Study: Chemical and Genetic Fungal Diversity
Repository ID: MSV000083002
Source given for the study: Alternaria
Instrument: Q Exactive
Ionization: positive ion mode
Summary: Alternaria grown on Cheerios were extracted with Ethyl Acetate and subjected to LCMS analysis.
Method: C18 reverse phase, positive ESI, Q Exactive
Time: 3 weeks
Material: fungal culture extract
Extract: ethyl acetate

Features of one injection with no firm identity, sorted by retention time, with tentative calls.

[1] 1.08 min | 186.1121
55.054 : 7 [C4H7+]; 57.070 : 100 [C4H9+]; 67.054 : 13 [C5H7+]; 69.033 : 7 [C4H5O+]; 69.070 : 5 [C5H9+]; 70.065 : 6 [C4H8N+]; 79.054 : 15 [C6H7+]; 81.070 : 40 [C6H9+]; 83.049 : 6 [C5H7O+]; 85.028 : 78 [C4H5O2+]; 85.065 : 13 [C5H9O+]; 86.032 : 5; 93.070 : 15 [C7H9+]; 95.085 : 7 [C7H11+]; 97.065 : 7 [C6H9O+]; 97.101 : 8 [C7H13+]; 99.044 : 5 [C5H7O2+]; 102.055 : 84 [C4H8NO2+]; 102.091 : 97 [C5H12NO+]; 107.085 : 25 [C8H11+]; 109.065 : 13 [C7H9O+]; 111.044 : 5 [C6H7O2+]; 121.101 : 30; 122.104 : 6; 123.080 : 11 [C8H11O+]; 123.116 : 9; 125.059 : 9 [C7H9O2+]; 125.096 : 28 [C8H13O+]; 129.054 : 8 [C6H9O3+]; 143.106 : 19 [C8H15O2+]; 149.096 : 9; 151.075 : 6 [C9H11O2+]; 163.940 : 6; 167.106 : 17; 169.085 : 8 [C9H13O3+]; 181.950 : 5
ID: Ion C9H16NO3+, likely [M+H]+ of C9H15NO3; structure open. Confidence 0.80.
Structure candidates for C9H15NO3 [M+H]+, most likely first: CC(=O)CC(=O)NC(=O)CC(C)C (in silico), p=0.07; 2-methyl-N-(3-oxobutanoyl)butanamide, CCC(C)C(=O)NC(=O)CC(C)=O, p=0.06; N-(3-oxobutanoyl)pentanamide, CCCCC(=O)NC(=O)CC(C)=O, p=0.04; other, p=0.83

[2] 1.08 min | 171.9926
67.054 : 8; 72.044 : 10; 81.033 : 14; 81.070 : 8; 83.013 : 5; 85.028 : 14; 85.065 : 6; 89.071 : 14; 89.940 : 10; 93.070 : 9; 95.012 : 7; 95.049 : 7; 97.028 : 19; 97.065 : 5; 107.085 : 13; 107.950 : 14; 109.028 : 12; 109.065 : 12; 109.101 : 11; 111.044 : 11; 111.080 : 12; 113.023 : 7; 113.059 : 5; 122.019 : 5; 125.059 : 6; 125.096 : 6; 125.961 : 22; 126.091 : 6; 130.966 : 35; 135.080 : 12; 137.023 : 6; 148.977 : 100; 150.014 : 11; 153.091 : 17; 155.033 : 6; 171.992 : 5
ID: Probably not a sample metabolite as such: iron adduct ion, FeC4H8N2O2+. A better scan would help confirm this. Confidence 0.92.

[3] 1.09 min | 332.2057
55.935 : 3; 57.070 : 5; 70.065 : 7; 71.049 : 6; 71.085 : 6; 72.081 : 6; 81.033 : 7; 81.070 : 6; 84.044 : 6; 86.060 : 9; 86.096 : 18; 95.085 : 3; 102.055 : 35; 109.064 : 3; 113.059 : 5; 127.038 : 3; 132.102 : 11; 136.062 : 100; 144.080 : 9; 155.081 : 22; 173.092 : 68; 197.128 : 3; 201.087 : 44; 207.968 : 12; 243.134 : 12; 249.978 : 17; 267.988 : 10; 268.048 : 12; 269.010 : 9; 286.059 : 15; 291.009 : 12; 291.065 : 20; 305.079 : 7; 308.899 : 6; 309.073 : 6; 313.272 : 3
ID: Best ion formula, uncertain: C16H30NO6+. A better scan would help confirm this. Some main peaks are unassigned, so the spectrum may be mixed.

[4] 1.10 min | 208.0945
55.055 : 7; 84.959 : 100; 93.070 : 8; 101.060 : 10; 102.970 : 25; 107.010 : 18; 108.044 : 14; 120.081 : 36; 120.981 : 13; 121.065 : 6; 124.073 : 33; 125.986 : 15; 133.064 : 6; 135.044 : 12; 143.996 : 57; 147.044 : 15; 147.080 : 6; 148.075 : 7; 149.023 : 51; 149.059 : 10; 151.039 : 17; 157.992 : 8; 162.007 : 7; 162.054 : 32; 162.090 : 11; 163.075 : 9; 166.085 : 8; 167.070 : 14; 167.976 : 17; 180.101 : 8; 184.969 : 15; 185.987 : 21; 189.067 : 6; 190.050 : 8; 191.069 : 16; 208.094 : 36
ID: Best ion formula, uncertain: C9H15NNaO3+. Another ion of the same compound would help confirm this. Some main peaks are unassigned, so the spectrum may be mixed.

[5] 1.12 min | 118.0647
53.039 : 7 [C4H5+]; 55.018 : 3; 55.054 : 7; 57.070 : 11; 58.065 : 10; 58.073 : 6; 59.073 : 8; 60.045 : 6; 65.039 : 3; 71.049 : 3; 72.044 : 3; 72.081 : 49; 76.039 : 2; 91.054 : 100 [C7H7+]; 95.049 : 14; 100.076 : 3; 100.112 : 7; 105.045 : 3; 115.054 : 7; 118.065 : 57 [precursor]
ID: Best ion formula, uncertain: C8H8N+. Likely class: Benzene and substituted derivatives. Confidence 0.75.

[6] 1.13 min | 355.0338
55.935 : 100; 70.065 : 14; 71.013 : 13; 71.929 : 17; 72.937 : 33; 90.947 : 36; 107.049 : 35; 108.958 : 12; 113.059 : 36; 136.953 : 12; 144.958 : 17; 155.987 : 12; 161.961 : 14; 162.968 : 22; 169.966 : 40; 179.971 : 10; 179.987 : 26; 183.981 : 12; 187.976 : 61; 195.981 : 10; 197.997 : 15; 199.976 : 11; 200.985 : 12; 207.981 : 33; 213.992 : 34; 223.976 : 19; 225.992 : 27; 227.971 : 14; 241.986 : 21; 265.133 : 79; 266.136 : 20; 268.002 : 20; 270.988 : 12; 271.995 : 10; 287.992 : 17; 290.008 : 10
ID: Reads as inorganic or metal-containing ion. Confidence 0.80.

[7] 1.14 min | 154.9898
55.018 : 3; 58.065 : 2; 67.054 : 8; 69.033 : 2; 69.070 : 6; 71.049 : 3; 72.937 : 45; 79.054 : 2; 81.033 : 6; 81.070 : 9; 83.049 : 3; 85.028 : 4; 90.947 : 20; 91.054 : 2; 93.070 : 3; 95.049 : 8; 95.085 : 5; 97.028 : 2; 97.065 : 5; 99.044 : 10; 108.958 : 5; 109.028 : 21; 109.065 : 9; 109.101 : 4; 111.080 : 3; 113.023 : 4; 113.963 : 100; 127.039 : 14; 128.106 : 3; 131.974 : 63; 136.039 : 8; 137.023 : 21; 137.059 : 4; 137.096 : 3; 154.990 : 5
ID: Probably not a sample metabolite as such: iron adduct ion, FeC4H7N2O+. Confidence 0.93.

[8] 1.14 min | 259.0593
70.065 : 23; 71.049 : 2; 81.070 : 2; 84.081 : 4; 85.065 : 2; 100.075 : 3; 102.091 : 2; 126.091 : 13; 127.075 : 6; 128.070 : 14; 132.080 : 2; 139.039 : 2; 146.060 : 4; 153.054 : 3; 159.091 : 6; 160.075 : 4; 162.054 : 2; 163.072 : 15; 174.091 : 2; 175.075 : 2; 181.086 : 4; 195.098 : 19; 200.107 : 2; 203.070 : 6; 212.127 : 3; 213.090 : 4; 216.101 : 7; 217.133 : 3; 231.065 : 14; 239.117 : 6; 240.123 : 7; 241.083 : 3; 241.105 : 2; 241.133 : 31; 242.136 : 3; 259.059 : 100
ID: Precursor loses CO to 231.065. Small ions: 153.054 C8H9O3+, 139.039 C7H7O3+, 128.070 C6H10NO2+, 126.091 C7H12NO+, 102.091 C5H12NO+, 100.075 C5H10NO+, 85.065 C5H9O+, 84.081 C5H10N+, 81.070 C6H9+, 71.049 C4H7O+, 70.065 C4H8N+. Often a marker: 70.065 (proline immonium); isomers are possible. No formula scored well. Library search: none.

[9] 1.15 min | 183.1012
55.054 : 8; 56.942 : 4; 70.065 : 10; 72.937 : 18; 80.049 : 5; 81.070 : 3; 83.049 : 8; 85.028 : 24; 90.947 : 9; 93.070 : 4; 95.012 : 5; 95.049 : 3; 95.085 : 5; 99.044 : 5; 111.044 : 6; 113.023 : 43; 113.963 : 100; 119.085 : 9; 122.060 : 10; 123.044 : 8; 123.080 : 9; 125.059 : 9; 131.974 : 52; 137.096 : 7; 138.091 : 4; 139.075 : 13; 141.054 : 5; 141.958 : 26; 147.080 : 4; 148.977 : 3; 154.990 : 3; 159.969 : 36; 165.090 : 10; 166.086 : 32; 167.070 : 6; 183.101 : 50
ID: Ion formula C10H15O3+; adduct and structure open. A better scan would help confirm this. Some main peaks are unassigned, so the spectrum may be mixed.

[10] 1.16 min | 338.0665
84.081 : 2; 118.065 : 4 [C8H8N+]; 130.065 : 5 [C9H8N+]; 134.060 : 2; 146.060 : 7 [C9H8NO+]; 158.060 : 11 [C10H8NO+]; 162.078 : 2; 163.086 : 6 [C9H11N2O+]; 173.070 : 3; 174.078 : 2; 175.086 : 5 [C10H11N2O+]; 176.070 : 9 [C10H10NO2+]; 184.169 : 51; 185.070 : 2; 185.173 : 2; 206.036 : 8 [C11H9ClNO+]; 212.971 : 3; 219.031 : 8 [C11H8ClN2O+]; 226.951 : 4; 240.966 : 11; 255.008 : 10 [C11H9Cl2N2O+]; 258.977 : 2; 267.008 : 2; 273.018 : 100 [C11H11Cl2N2O2+]; 274.022 : 7; 285.018 : 69 [C12H11Cl2N2O2+]; 286.022 : 5; 303.029 : 16 [C12H13Cl2N2O3+]
ID: Ion C12H18Cl2N3O4+, likely [M+NH4]+ of C12H14Cl2N2O4; structure open. Likely class: Benzene and substituted derivatives. Confidence 0.86.
Structure candidates for C12H14Cl2N2O4 [M+NH4]+, most likely first: NC(=O)c1ccc(C(O)C(CO)NC(=O)C(Cl)Cl)cc1, p=0.18; O=CNc1ccc(C(O)C(CO)NC(=O)C(Cl)Cl)cc1 (in silico), p=0.12; other, p=0.70

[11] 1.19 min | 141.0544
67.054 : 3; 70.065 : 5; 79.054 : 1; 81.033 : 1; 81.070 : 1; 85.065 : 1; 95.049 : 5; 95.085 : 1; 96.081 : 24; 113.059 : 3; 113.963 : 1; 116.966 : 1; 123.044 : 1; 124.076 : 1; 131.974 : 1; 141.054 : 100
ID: Precursor loses CO to 113.059, CH2O2 to 95.049, C2H2O3 to 67.054. Small ions: 113.059 C6H9O2+, 95.049 C6H7O+, 67.054 C5H7+. No formula scored well. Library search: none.

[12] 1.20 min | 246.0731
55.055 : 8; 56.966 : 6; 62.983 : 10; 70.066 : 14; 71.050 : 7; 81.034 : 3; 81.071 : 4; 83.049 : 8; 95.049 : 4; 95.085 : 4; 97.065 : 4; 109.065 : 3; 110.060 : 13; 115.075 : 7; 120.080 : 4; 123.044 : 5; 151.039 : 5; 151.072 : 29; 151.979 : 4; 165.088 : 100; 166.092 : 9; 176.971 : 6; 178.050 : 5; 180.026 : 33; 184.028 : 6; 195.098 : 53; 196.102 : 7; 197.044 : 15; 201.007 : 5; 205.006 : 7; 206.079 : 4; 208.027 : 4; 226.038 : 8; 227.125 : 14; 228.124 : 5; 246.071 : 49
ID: Best ion formula, uncertain: C11H13NNaO4+. Another ion of the same compound would help confirm this. Some main peaks are unassigned, so the spectrum may be mixed.

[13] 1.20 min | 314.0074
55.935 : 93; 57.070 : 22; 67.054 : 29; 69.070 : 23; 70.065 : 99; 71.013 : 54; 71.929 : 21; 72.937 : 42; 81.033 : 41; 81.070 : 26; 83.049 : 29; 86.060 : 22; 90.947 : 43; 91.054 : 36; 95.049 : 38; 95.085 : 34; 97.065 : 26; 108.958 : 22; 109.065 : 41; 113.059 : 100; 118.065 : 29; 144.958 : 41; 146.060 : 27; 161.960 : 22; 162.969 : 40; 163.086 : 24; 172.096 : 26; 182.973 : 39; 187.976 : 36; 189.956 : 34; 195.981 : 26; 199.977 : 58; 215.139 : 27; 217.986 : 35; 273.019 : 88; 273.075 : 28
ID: Small ions: 118.065 C8H8N+, 113.059 C6H9O2+, 109.065 C7H9O+, 97.065 C6H9O+, 95.085 C7H11+, 95.049 C6H7O+, 91.054 C7H7+, 86.060 C4H8NO+, 83.049 C5H7O+, 81.070 C6H9+, 81.033 C5H5O+, 71.013 C3H3O2+, 70.065 C4H8N+, 69.070 C5H9+, 67.054 C5H7+, 57.070 C4H9+. Often a marker: 91.054 (benzyl or tropylium), 70.065 (proline immonium); isomers are possible. No formula scored well. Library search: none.

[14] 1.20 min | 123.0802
53.039 : 5 [C4H5+]; 55.018 : 4 [C3H3O+]; 55.054 : 4 [C4H7+]; 65.039 : 2; 67.054 : 40 [C5H7+]; 79.018 : 4; 79.054 : 13 [C6H7+]; 80.049 : 31; 81.033 : 3; 81.070 : 22 [C6H9+]; 93.070 : 5 [C7H9+]; 94.041 : 2; 94.065 : 7; 95.012 : 6; 95.049 : 100 [C6H7O+]; 95.085 : 31 [C7H11+]; 96.044 : 20; 96.052 : 4; 105.033 : 6; 105.070 : 5 [C8H9+]; 106.028 : 3; 123.080 : 47 [precursor]
ID: Ion C8H11O+, likely [M+H]+ of C8H10O; structure open. Confidence 0.84.

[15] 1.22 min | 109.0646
53.039 : 31 [C4H5+]; 55.018 : 7 [C3H3O+]; 55.054 : 2; 65.039 : 4; 67.054 : 27 [C5H7+]; 77.999 : 8; 79.054 : 47 [C6H7+]; 80.049 : 9; 80.057 : 3; 81.033 : 78 [C5H5O+]; 81.070 : 78 [C6H9+]; 82.037 : 2; 82.065 : 3; 82.073 : 3; 86.006 : 9; 87.004 : 100; 91.054 : 5 [C7H7+]; 92.049 : 8; 94.041 : 4; 96.009 : 11; 107.013 : 5; 109.065 : 91 [precursor]
ID: Ion C7H9O+, likely [M+H]+ of C7H8O; structure open. Confidence 0.95.
Structure candidates for C7H8O [M+H]+, most likely first: 2-Allylfuran, C=CCc1ccco1, p=0.06; 3-prop-2-enylfuran, C=CCc1ccoc1, p=0.04; other, p=0.90

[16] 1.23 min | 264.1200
55.054 : 2 [C4H7+]; 57.070 : 2 [C4H9+]; 67.054 : 5 [C5H7+]; 70.065 : 42 [C4H8N+]; 71.068 : 2; 79.054 : 2 [C6H7+]; 81.070 : 5 [C6H9+]; 83.049 : 3 [C5H7O+]; 86.060 : 2 [C4H8NO+]; 93.070 : 2 [C7H9+]; 95.049 : 4 [C6H7O+]; 95.085 : 6 [C7H11+]; 107.085 : 2 [C8H11+]; 109.101 : 4 [C8H13+]; 120.080 : 2 [C8H10N+]; 121.101 : 3 [C9H13+]; 123.116 : 2 [C9H15+]; 133.101 : 2 [C10H13+]; 139.039 : 4 [C7H7O3+]; 147.117 : 3 [C11H15+]; 151.075 : 2 [C9H11O2+]; 168.078 : 3; 191.070 : 3 [C11H11O3+]; 193.049 : 3; 203.070 : 2; 203.106 : 4; 217.086 : 4; 219.065 : 6; 222.992 : 2; 223.094 : 11 [C10H16NaO4+]; 233.128 : 2; 245.081 : 3; 245.225 : 3; 247.059 : 2; 247.096 : 2; 264.120 : 100 [precursor]
ID: Best ion formula, uncertain: C12H19NNaO4+. Confidence 0.67.
